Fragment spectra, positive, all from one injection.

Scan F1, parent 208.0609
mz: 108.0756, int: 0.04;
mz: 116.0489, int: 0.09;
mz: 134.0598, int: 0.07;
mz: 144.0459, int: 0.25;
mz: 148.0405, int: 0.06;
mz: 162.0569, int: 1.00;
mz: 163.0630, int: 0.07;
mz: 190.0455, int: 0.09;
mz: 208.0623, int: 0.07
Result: Ion formula C10H10NO4+; adduct and structure open. A better scan would help confirm this. tR 0.7 min.

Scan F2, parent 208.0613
mz: 144.0439, int: 0.04 C9H6NO+;
mz: 162.0546, int: 1.00 C9H8NO2+;
mz: 163.0583, int: 0.06;
mz: 190.0518, int: 0.26;
mz: 208.0607, int: 0.24 C10H10NO4+ precursor
Result: Likely formula C10H9NO4 ([M+H]+, ion C10H10NO4+). A better scan would help confirm this. (p = 0.92). tR 0.7 min.

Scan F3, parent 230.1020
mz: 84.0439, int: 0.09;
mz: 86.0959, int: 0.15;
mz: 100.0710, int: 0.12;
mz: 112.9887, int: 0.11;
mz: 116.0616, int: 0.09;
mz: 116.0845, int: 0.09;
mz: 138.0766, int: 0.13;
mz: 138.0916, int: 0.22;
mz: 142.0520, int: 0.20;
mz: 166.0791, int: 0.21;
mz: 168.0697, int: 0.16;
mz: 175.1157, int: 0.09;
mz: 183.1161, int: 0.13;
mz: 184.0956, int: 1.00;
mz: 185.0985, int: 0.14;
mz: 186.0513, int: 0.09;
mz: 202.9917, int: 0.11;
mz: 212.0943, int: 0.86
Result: Ion formula probably C10H16NO5+. tR 0.8 min.

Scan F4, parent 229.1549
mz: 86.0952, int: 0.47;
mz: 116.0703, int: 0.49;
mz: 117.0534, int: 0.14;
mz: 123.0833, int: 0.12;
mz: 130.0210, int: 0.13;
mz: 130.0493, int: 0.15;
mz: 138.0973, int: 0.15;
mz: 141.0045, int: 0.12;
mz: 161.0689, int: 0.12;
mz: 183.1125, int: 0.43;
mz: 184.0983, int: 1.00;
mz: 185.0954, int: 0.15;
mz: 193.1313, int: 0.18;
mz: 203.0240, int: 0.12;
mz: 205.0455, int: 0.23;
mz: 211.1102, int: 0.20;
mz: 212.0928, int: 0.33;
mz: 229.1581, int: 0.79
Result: Mass differences fit C2H6O to 183.1125. By mass alone: 130.0493 C5H8NO3+, 117.0534 C5H9O3+, 116.0703 C5H10NO2+. tR 0.8 min.

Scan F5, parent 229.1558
mz: 86.0940, int: 0.45;
mz: 105.0332, int: 0.12 C7H5O+;
mz: 116.0697, int: 1.00 C5H10NO2+;
mz: 123.1182, int: 0.06;
mz: 149.0493, int: 0.06;
mz: 175.9357, int: 0.08;
mz: 179.0727, int: 0.11;
mz: 183.0673, int: 0.09;
mz: 184.0959, int: 0.19 C9H14NO3+;
mz: 185.9234, int: 0.11;
mz: 210.0571, int: 0.05;
mz: 211.1053, int: 0.06;
mz: 212.0889, int: 0.21;
mz: 229.1553, int: 0.15 C11H21N2O3+ precursor
Result: Likely formula C11H20N2O3 ([M+H]+, ion C11H21N2O3+). A better scan would help confirm this. (p = 0.79). tR 0.8 min.
Structure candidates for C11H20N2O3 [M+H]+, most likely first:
- H-Ile-Pro-OH, CCC(C)C(N)C(=O)N1CCCC1C(=O)O 0.07
- Leucylproline, CC(C)CC(N)C(=O)N1CCCC1C(=O)O 0.05
- 1-[(2S)-2-aminohexanoyl]pyrrolidine-2-carboxylic acid, CCCCC(N)C(=O)N1CCCC1C(=O)O 0.03
- not listed 0.85

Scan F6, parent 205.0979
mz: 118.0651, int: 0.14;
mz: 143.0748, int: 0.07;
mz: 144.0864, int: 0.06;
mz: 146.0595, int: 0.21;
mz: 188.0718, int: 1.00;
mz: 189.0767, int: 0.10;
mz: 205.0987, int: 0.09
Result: Ion formula C11H13N2O2+; adduct and structure open. A better scan would help confirm this. tR 0.9 min.

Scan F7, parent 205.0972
mz: 143.0722, int: 0.05;
mz: 146.0600, int: 0.20 C9H8NO+;
mz: 159.0929, int: 0.04;
mz: 188.0712, int: 1.00 C11H10NO2+;
mz: 189.0735, int: 0.16;
mz: 205.0972, int: 0.12 C11H13N2O2+ precursor
Result: [M+H]+ of C11H12N2O2, probably Tryptophan, NC(Cc1c[nH]c2ccccc12)C(=O)O. Class: Indoles and derivatives. (p = 0.81). tR 0.9 min.
Structure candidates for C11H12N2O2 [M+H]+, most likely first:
- Tryptophan, NC(Cc1c[nH]c2ccccc12)C(=O)O 0.81
- not listed 0.19

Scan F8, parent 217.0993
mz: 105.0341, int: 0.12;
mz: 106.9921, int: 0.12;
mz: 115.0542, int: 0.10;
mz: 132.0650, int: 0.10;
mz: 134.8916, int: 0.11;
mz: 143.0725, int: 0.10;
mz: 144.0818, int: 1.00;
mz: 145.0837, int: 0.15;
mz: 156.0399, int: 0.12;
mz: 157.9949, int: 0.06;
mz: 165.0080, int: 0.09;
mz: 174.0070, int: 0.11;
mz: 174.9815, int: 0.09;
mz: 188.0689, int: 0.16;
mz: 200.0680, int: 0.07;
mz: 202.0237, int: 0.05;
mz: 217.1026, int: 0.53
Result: By mass alone: 115.0542 C9H7+. tR 1.5 min.

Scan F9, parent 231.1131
mz: 130.0653, int: 0.13 C9H8N+ indolylmethyl (quinolinium);
mz: 143.0715, int: 0.27;
mz: 144.0818, int: 0.08;
mz: 154.0652, int: 0.13 C11H8N+;
mz: 156.0941, int: 0.08;
mz: 157.0869, int: 0.08;
mz: 158.0953, int: 1.00 C11H12N+;
mz: 159.0949, int: 0.07;
mz: 167.0738, int: 0.10 C12H9N+•;
mz: 169.0867, int: 0.10;
mz: 186.0532, int: 0.07;
mz: 186.0916, int: 0.07 C12H12NO+;
mz: 188.0670, int: 0.31;
mz: 214.0872, int: 0.28 C13H12NO2+;
mz: 215.0719, int: 0.07;
mz: 215.0887, int: 0.08;
mz: 216.0433, int: 0.07;
mz: 231.1110, int: 0.38 C13H15N2O2+ precursor
Result: [M+H]+ of C13H14N2O2, probably Tetrahydroharman-3-carboxylic acid, CC1NC(C(=O)O)Cc2c1[nH]c1ccccc21. Class: Harmala alkaloids. A better scan would help confirm this. (p = 0.77). tR 2.2 min.
Structure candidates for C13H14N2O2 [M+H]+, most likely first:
- Tetrahydroharman-3-carboxylic acid, CC1NC(C(=O)O)Cc2c1[nH]c1ccccc21 0.77
- not listed 0.23

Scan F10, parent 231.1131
mz: 130.0635, int: 0.10;
mz: 131.0867, int: 0.04;
mz: 140.9878, int: 0.05;
mz: 143.0691, int: 0.09;
mz: 144.0807, int: 0.05 C10H10N+;
mz: 146.0620, int: 0.11;
mz: 154.0675, int: 0.10;
mz: 156.0873, int: 0.04;
mz: 158.0973, int: 1.00 C11H12N+;
mz: 159.1027, int: 0.16;
mz: 168.0827, int: 0.22;
mz: 169.0869, int: 0.05;
mz: 188.0715, int: 0.28 C11H10NO2+;
mz: 196.0725, int: 0.05;
mz: 214.0852, int: 0.23 C13H12NO2+;
mz: 215.0904, int: 0.07;
mz: 218.0341, int: 0.04;
mz: 231.1135, int: 0.54 C13H15N2O2+ precursor
Result: [M+H]+ of C13H14N2O2, probably Tetrahydroharman-3-carboxylic acid, CC1NC(C(=O)O)Cc2c1[nH]c1ccccc21. Class: Harmala alkaloids. A better scan would help confirm this. (p = 0.77). tR 2.2 min.
Structure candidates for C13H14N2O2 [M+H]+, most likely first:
- Tetrahydroharman-3-carboxylic acid, CC1NC(C(=O)O)Cc2c1[nH]c1ccccc21 0.77
- not listed 0.23

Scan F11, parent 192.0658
mz: 118.0648, int: 0.08 C8H8N+;
mz: 128.0323, int: 0.05;
mz: 128.0496, int: 0.13 C9H6N+;
mz: 130.0471, int: 0.06;
mz: 134.0611, int: 0.10;
mz: 146.0601, int: 1.00 C9H8NO+;
mz: 147.0639, int: 0.11;
mz: 181.0372, int: 0.05;
mz: 181.0713, int: 0.09;
mz: 192.0649, int: 0.47 C10H10NO3+ precursor
Result: Likely formula C10H9NO3 ([M+H]+, ion C10H10NO3+). A better scan would help confirm this. (p = 0.81). tR 2.2 min.
Structure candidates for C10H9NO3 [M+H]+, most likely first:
- 5-hydroxyindole-3-acetic acid, O=C(O)Cc1c[nH]c2ccc(O)cc12 0.27
- not listed 0.73

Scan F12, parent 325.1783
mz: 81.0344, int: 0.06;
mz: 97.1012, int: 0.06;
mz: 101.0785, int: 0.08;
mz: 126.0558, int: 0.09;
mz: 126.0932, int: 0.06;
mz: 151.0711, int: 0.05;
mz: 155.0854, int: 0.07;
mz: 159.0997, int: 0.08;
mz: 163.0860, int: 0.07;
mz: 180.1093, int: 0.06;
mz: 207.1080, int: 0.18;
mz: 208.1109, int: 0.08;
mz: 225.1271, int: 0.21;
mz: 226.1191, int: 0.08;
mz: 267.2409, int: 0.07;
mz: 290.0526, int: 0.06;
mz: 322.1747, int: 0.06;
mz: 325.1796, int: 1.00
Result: By mass alone: 155.0854 C12H11+, 126.0558 C6H8NO2+, 97.1012 C7H13+, 81.0344 C5H5O+. tR 2.3 min.

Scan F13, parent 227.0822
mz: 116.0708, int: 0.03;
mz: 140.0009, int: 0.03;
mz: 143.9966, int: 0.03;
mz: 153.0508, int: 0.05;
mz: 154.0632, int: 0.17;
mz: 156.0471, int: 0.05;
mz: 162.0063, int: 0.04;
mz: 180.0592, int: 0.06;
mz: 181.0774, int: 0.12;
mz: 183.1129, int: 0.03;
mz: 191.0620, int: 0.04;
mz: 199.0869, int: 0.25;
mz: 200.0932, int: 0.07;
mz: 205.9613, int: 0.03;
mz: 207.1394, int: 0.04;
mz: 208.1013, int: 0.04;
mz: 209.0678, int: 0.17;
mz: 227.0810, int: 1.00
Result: Likely formula C13H10N2O2 ([M+H]+, ion C13H11N2O2+). tR 2.4 min.

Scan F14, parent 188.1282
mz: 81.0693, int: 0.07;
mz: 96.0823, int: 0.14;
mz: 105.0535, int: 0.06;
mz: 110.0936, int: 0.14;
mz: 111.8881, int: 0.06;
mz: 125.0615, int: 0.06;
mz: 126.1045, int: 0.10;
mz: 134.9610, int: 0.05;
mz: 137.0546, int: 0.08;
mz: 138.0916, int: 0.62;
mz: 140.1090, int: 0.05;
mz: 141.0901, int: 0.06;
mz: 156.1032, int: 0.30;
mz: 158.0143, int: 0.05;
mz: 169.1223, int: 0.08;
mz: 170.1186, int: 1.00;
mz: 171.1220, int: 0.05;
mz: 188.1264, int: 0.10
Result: Ion formula C9H18NO3+; adduct and structure open. A better scan would help confirm this. tR 2.4 min.

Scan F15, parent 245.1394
mz: 119.0890, int: 0.09;
mz: 121.1018, int: 1.00 C9H13+;
mz: 122.1057, int: 0.06;
mz: 124.0856, int: 0.05;
mz: 135.1160, int: 0.18 C10H15+;
mz: 136.1228, int: 0.08;
mz: 149.0994, int: 0.06;
mz: 160.0798, int: 0.05;
mz: 161.0828, int: 0.05;
mz: 163.1131, int: 0.18;
mz: 181.1265, int: 0.28;
mz: 182.1211, int: 0.06;
mz: 191.1101, int: 0.65;
mz: 209.1193, int: 0.18;
mz: 227.1279, int: 0.25 C12H19O4+;
mz: 228.1349, int: 0.05;
mz: 229.1296, int: 0.05;
mz: 239.0988, int: 0.05
Result: Ion formula probably C12H21O5+. This ion alone may not settle the call. (p = 0.88). tR 2.4 min.

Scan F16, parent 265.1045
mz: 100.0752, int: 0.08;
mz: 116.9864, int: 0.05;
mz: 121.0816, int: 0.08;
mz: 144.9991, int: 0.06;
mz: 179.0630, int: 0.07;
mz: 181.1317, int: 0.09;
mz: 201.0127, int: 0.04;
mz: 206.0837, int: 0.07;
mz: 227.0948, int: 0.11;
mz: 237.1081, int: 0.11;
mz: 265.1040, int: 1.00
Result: Ion formula C12H18NaO5+; adduct and structure open. This ion alone may not settle the call. tR 2.5 min.

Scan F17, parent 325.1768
mz: 126.0902, int: 0.07 C7H12NO+;
mz: 136.0756, int: 0.18 C8H10NO+;
mz: 164.0700, int: 0.58 C9H10NO2+;
mz: 165.0740, int: 0.05;
mz: 182.0819, int: 1.00 C9H12NO3+;
mz: 183.0842, int: 0.08
Result: Ion formula probably C16H25N2O5+. A better scan would help confirm this. (p = 0.69). tR 2.5 min.

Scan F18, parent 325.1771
mz: 83.0854, int: 0.09 C6H11+;
mz: 126.0886, int: 0.13;
mz: 136.0742, int: 0.18;
mz: 137.0533, int: 0.05;
mz: 164.0706, int: 0.74 C9H10NO2+;
mz: 165.0672, int: 0.12;
mz: 166.0789, int: 0.06;
mz: 182.0822, int: 1.00 C9H12NO3+;
mz: 183.0853, int: 0.12;
mz: 204.9836, int: 0.06
Result: Ion formula probably C16H25N2O5+. A better scan would help confirm this. (p = 0.74). tR 2.5 min.

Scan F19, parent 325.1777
mz: 83.0858, int: 0.08 C6H11+;
mz: 100.0791, int: 0.05;
mz: 108.0781, int: 0.06;
mz: 126.0899, int: 0.54;
mz: 127.0997, int: 0.11;
mz: 136.0762, int: 0.19 C8H10NO+;
mz: 164.0705, int: 0.48 C9H10NO2+;
mz: 182.0808, int: 1.00 C9H12NO3+;
mz: 182.1170, int: 0.05 C10H16NO2+;
mz: 200.0923, int: 0.05 C9H14NO4+;
mz: 229.1014, int: 0.05;
mz: 292.1213, int: 0.05;
mz: 305.1524, int: 0.06;
mz: 307.1253, int: 0.05;
mz: 308.1467, int: 0.05;
mz: 314.0948, int: 0.05;
mz: 323.0883, int: 0.05;
mz: 325.1800, int: 0.12
Result: Ion formula probably C16H25N2O5+. A better scan would help confirm this. (p = 0.67). tR 2.5 min.

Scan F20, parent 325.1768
mz: 83.0826, int: 0.18;
mz: 126.0916, int: 1.00 C7H12NO+;
mz: 127.0954, int: 0.04;
mz: 136.0761, int: 0.27 C8H10NO+;
mz: 137.0570, int: 0.06;
mz: 164.0717, int: 0.14;
mz: 165.0579, int: 0.14 C12H7N+•;
mz: 182.0811, int: 0.31 C9H12NO3+;
mz: 183.0639, int: 0.09 C9H11O4+;
mz: 200.0933, int: 0.24;
mz: 308.1505, int: 0.08 C16H22NO5+
Result: Ion formula probably C16H25N2O5+. (p = 0.58). tR 2.5 min.

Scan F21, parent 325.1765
mz: 83.0841, int: 0.18;
mz: 126.0907, int: 1.00 C7H12NO+;
mz: 136.0735, int: 0.11;
mz: 165.0570, int: 0.09;
mz: 180.0993, int: 0.05;
mz: 182.0789, int: 0.10;
mz: 183.0648, int: 0.07 C9H11O4+;
mz: 200.0930, int: 0.21;
mz: 237.0921, int: 0.04;
mz: 261.1821, int: 0.05;
mz: 263.1252, int: 0.06;
mz: 308.1506, int: 0.10 C16H22NO5+;
mz: 323.1758, int: 0.06;
mz: 325.1793, int: 0.13
Result: Ion formula probably C16H25N2O5+. (p = 0.58). tR 2.6 min.

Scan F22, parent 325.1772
mz: 126.0910, int: 1.00 C7H12NO+;
mz: 127.0964, int: 0.06;
mz: 135.1188, int: 0.06;
mz: 136.0742, int: 0.18;
mz: 138.0902, int: 0.07 C8H12NO+;
mz: 163.1099, int: 0.06;
mz: 165.0540, int: 0.09 C9H9O3+;
mz: 181.0838, int: 0.08;
mz: 182.0776, int: 0.11;
mz: 183.0646, int: 0.14 C9H11O4+;
mz: 200.0778, int: 0.05;
mz: 209.1537, int: 0.06 C13H21O2+;
mz: 211.1372, int: 0.07;
mz: 221.1004, int: 0.07;
mz: 227.1567, int: 0.05;
mz: 307.1614, int: 0.08;
mz: 308.1447, int: 0.08;
mz: 323.1913, int: 0.11
Result: Ion formula probably C16H25N2O5+. A better scan would help confirm this. (p = 0.74). tR 2.6 min.

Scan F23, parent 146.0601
mz: 91.0502, int: 0.09;
mz: 99.0403, int: 0.08;
mz: 106.0603, int: 0.07;
mz: 117.0606, int: 0.12;
mz: 118.0285, int: 0.07 C7H4NO+;
mz: 118.0648, int: 0.53 C8H8N+;
mz: 118.0909, int: 0.08;
mz: 118.1173, int: 0.04;
mz: 146.0593, int: 1.00 C9H8NO+ precursor
Result: Ion formula C9H8NO+; adduct and structure open. A better scan would help confirm this. (p = 0.98). tR 2.6 min.

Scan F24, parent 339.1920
mz: 126.0935, int: 0.04;
mz: 136.0744, int: 0.22 C8H10NO+;
mz: 164.0709, int: 0.48 C9H10NO2+;
mz: 165.0771, int: 0.09;
mz: 182.0816, int: 1.00 C9H12NO3+;
mz: 183.0856, int: 0.08;
mz: 337.1078, int: 0.06;
mz: 339.1929, int: 0.04 C17H27N2O5+ precursor
Result: Ion formula probably C17H27N2O5+. A better scan would help confirm this. (p = 0.72). tR 2.7 min.

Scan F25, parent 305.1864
mz: 96.0791, int: 0.06;
mz: 108.0781, int: 0.13;
mz: 113.0708, int: 0.07 C5H9N2O+;
mz: 120.0786, int: 0.15;
mz: 124.0744, int: 0.09;
mz: 138.0925, int: 0.13;
mz: 166.0874, int: 0.10;
mz: 167.0404, int: 0.09;
mz: 173.1052, int: 0.10;
mz: 176.1470, int: 0.07;
mz: 180.1020, int: 1.00 C10H14NO2+;
mz: 180.1378, int: 0.06 C11H18NO+;
mz: 181.1047, int: 0.07;
mz: 193.0669, int: 0.06;
mz: 245.1705, int: 0.07;
mz: 247.1293, int: 0.07;
mz: 290.1226, int: 0.09;
mz: 305.1849, int: 0.34 C17H25N2O3+ precursor
Result: Likely formula C17H24N2O3 ([M+H]+, ion C17H25N2O3+). (p = 0.77). tR 2.7 min.
